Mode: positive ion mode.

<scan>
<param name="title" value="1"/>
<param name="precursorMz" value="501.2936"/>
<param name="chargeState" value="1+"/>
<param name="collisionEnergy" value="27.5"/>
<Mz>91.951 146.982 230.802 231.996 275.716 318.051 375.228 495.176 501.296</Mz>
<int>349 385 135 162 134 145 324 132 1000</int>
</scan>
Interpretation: Ion formula C24H47NaO7P+; adduct and structure open. This ion alone may not settle the call. Observed at 262 s.

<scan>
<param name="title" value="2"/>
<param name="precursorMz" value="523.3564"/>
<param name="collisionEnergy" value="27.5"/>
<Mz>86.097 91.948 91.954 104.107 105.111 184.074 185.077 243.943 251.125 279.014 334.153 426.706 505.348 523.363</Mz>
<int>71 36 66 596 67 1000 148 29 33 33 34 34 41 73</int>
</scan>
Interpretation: Ion formula C26H53NO7P+; adduct and structure open. Class: Glycerophospholipids. What was isolated is the M+1 isotope of that ion. Estimated probability 0.96. Observed at 251 s.

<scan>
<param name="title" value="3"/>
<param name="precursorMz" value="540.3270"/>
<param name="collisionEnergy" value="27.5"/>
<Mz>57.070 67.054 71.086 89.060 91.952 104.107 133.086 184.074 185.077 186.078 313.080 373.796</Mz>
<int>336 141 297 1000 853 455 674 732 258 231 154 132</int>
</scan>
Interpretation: Fragments with one fitting formula: 104.107 C5H14NO+, 89.060 C4H9O2+, 71.086 C5H11+, 67.054 C5H7+, 57.070 C4H9+. Often a marker: 104.107 (choline), 89.060 (polyethylene glycol unit); isomers are possible. Observed at 248 s.

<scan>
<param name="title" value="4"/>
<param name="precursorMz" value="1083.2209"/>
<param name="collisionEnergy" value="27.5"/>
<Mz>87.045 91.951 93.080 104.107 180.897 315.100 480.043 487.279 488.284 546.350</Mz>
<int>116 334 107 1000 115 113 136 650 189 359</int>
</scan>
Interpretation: Fragments with one fitting formula: 104.107 C5H14NO+, 87.045 C4H7O2+. Often a marker: 104.107 (choline); isomers are possible. Observed at 248 s.

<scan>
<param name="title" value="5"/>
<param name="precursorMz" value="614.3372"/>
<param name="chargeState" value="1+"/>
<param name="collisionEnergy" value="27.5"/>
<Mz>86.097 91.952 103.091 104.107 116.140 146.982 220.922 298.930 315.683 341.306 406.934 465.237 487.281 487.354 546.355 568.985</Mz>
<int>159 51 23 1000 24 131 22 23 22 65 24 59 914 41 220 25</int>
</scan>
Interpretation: Fragments with one fitting formula: 104.107 C5H14NO+, 86.097 C5H12N+. Often a marker: 104.107 (choline), 86.097 (leucine or isoleucine immonium); isomers are possible. Observed at 251 s.

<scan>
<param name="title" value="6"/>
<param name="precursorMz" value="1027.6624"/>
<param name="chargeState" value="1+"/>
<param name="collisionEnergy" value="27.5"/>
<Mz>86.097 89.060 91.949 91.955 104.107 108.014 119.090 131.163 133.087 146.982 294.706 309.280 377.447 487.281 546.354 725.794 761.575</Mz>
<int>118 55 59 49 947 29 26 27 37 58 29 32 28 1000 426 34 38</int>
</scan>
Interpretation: Fragments with one fitting formula: 104.107 C5H14NO+, 89.060 C4H9O2+, 86.097 C5H12N+. Often a marker: 104.107 (choline); isomers are possible. Observed at 247 s.

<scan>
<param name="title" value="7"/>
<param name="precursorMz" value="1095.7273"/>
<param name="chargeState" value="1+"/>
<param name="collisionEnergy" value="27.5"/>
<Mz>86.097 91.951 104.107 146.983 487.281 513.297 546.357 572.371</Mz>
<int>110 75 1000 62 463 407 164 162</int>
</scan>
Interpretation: Fragments with one fitting formula: 104.107 C5H14NO+, 86.097 C5H12N+. Often a marker: 104.107 (choline); isomers are possible. Observed at 247 s.

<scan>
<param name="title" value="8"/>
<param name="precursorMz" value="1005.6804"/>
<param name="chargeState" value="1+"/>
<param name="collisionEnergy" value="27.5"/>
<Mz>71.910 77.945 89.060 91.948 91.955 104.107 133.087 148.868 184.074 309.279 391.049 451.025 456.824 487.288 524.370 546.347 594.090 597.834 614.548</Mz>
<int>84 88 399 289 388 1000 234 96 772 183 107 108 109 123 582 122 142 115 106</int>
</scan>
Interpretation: Fragments with one fitting formula: 104.107 C5H14NO+, 89.060 C4H9O2+. Often a marker: 104.107 (choline), 89.060 (polyethylene glycol unit); isomers are possible. Observed at 247 s.

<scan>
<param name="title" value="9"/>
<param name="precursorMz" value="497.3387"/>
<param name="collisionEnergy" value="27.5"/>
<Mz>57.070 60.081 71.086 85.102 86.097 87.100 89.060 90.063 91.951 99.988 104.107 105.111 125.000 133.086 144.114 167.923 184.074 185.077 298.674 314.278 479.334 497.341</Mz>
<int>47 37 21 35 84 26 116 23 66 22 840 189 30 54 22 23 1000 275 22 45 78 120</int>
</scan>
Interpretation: Ion formula C24H51NO7P+; adduct and structure open. Class: Glycerophospholipids. What was isolated is the M+1 isotope of that ion. Estimated probability 0.94. Observed at 243 s.

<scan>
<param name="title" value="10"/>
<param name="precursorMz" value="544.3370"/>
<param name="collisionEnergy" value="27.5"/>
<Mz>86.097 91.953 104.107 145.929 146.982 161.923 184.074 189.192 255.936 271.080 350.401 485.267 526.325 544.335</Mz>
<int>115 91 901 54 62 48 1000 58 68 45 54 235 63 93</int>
<ion>"C5H12N+" "" "C5H14NO+" "" "" "" "C5H15NO4P+" "" "" "" "" "C25H42O7P+" "" "C28H51NO7P+ (precursor)"</ion>
</scan>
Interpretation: Probably LPC 20:4, C28H50NO7P, as [M+H]+. Estimated probability 0.89. Observed at 259 s.

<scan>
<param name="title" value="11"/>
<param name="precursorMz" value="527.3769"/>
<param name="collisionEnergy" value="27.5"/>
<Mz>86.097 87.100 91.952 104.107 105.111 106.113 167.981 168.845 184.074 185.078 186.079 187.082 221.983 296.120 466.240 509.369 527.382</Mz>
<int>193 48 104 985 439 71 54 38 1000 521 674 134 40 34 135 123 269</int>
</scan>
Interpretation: Mass differences fit H2O to 509.369. Fragments with one fitting formula: 104.107 C5H14NO+, 86.097 C5H12N+. Often a marker: 104.107 (choline); isomers are possible. Observed at 253 s.

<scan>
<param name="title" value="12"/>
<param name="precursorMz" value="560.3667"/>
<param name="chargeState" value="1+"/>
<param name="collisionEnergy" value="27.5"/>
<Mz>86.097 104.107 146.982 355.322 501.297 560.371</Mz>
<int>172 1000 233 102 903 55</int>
<ion>"C5H12N+" "C5H14NO+" "C2H5NaO4P+" "C22H43O3+" "C24H47NaO7P+" "C27H56NNaO7P+ (precursor)"</ion>
</scan>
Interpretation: Probably LPC 19:0, C27H56NO7P, as [M+Na]+. Estimated probability 0.89. Observed at 260 s.

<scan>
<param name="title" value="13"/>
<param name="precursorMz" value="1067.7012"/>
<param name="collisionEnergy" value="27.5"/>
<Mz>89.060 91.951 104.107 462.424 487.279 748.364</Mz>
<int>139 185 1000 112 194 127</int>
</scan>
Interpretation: Fragments with one fitting formula: 104.107 C5H14NO+, 89.060 C4H9O2+. Often a marker: 104.107 (choline); isomers are possible. Observed at 248 s.

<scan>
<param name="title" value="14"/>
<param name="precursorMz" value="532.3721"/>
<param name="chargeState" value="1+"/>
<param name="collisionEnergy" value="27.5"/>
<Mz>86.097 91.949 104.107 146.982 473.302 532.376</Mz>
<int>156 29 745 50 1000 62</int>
<ion>"C5H12N+" "" "C5H14NO+" "C2H5NaO4P+" "C23H47NaO6P+" "C26H56NNaO6P+ (precursor)"</ion>
</scan>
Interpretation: Probably LPC O-18:0, C26H56NO6P, as [M+Na]+. Estimated probability 0.84. Observed at 262 s.

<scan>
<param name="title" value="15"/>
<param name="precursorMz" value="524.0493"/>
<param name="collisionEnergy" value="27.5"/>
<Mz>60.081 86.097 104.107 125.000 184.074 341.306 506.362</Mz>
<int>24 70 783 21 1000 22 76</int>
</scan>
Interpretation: Formula candidates: C15H19NNaO18+ (score 0.19, explains 86%). Fragments with one fitting formula: 104.107 C5H14NO+, 86.097 C5H12N+. Often a marker: 104.107 (choline); isomers are possible. The spectrum may be mixed. Observed at 248 s.

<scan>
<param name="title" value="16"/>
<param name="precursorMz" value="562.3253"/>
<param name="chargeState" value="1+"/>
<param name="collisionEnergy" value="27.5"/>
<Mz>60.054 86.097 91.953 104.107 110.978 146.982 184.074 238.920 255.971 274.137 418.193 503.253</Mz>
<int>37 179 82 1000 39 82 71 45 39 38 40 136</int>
<ion>"" "C5H12N+" "" "C5H14NO+" "" "" "" "" "" "" "" "C23H45KO7P+"</ion>
</scan>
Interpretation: Probably LPC 18:0, C26H54NO7P, as [M+K]+. Estimated probability 0.73. Observed at 259 s.

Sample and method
Species: Mus musculus
Mass spectrometer: Thermo Q Exactive Orbitrap
Medium: high-fat diet
Material: blood plasma
Treatment: dimethyl fumarate
Run details: chromatography: Reversed phase; Thermo Acclaim C30 (150 x 2.1mm,3um); sample source: Plasma; diet: HFD
Data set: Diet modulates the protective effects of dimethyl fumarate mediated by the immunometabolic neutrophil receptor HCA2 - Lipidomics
